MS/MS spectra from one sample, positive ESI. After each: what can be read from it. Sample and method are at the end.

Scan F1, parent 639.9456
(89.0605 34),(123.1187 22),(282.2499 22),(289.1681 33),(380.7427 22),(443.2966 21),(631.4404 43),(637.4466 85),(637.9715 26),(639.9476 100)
Fragments with one fitting formula: 123.1187 C9H15+, 89.0605 C4H9O2+. Possible markers: 89.0605 (polyethylene glycol unit). tR 8.2 min.

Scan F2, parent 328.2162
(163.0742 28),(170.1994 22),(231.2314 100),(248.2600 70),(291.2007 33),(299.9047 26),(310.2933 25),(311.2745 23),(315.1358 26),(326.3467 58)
Ion formula probably C14H34NO5S+. This ion alone may not settle the call. Some main peaks are unassigned, so the spectrum may be mixed. tR 5.7 min.

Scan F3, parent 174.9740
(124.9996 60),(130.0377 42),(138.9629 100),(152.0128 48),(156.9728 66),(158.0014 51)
Probably not a sample metabolite as such: calcium adduct ion, CaC4H7O3S+. (p = 0.63). tR 1.2 min.

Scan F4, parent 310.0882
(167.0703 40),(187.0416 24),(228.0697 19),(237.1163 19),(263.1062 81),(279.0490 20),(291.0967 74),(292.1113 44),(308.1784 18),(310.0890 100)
No confident match or formula. tR 3.1 min.

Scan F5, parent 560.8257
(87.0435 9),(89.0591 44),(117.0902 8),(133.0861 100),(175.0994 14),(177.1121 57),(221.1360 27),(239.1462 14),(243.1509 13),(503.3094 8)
Fragments with one fitting formula: 89.0591 C4H9O2+, 87.0435 C4H7O2+. Possible markers: 89.0591 (polyethylene glycol unit). tR 3.6 min.

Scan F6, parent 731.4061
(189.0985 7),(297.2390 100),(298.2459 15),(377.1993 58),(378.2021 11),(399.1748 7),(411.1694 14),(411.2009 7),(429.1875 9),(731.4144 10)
Ion formula probably C32H68NaO12S2+. This scan alone may not settle the call. (p = 0.89). tR 5.9 min.
Fragment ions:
- m/z 297.2390 C16H34NaO3+
- m/z 411.1694 C15H32NaO9S+

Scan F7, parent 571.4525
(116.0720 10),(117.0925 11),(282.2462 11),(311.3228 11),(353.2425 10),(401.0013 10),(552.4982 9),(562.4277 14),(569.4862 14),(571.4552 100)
Fragments with one fitting formula: 116.0720 C5H10NO2+. tR 8.7 min.

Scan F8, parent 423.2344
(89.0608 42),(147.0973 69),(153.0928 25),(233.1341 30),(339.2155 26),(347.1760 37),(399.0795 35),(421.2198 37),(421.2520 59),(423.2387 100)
Fragments with one fitting formula: 89.0608 C4H9O2+. Possible markers: 89.0608 (polyethylene glycol unit). tR 4.4 min.

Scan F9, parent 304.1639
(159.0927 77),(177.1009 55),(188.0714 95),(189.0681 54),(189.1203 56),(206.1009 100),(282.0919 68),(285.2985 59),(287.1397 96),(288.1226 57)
Ion formula probably C16H22N3O3+. This scan alone may not settle the call. tR 2.4 min.

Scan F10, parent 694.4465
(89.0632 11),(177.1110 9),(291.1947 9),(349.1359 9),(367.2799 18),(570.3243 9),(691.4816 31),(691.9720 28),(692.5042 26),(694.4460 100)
No confident match or formula. tR 7.6 min.

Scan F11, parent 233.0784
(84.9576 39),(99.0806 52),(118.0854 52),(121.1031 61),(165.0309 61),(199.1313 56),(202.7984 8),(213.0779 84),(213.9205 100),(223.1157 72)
Fragments with one fitting formula: 121.1031 C9H13+, 118.0854 C5H12NO2+. tR 2.5 min.

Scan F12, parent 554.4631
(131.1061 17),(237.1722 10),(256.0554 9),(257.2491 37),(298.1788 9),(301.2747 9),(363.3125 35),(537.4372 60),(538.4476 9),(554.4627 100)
Losses from the precursor: NH3 to 537.4372. tR 7.4 min.

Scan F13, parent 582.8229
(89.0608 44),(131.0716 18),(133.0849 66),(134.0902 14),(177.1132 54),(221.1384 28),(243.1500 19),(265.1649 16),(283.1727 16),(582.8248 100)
Fragments with one fitting formula: 89.0608 C4H9O2+. Possible markers: 89.0608 (polyethylene glycol unit). tR 3.6 min.

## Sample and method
Organism or sample type: Homo sapiens
Instrument: maXis
Clinical group: healthy
Material: facial skin swab
Method: C18 reverse phase, ESI positive, maXis
Extract: ethanol-water 1:1
Data set: Shiseido skin samples
Tags: skin, beauty products
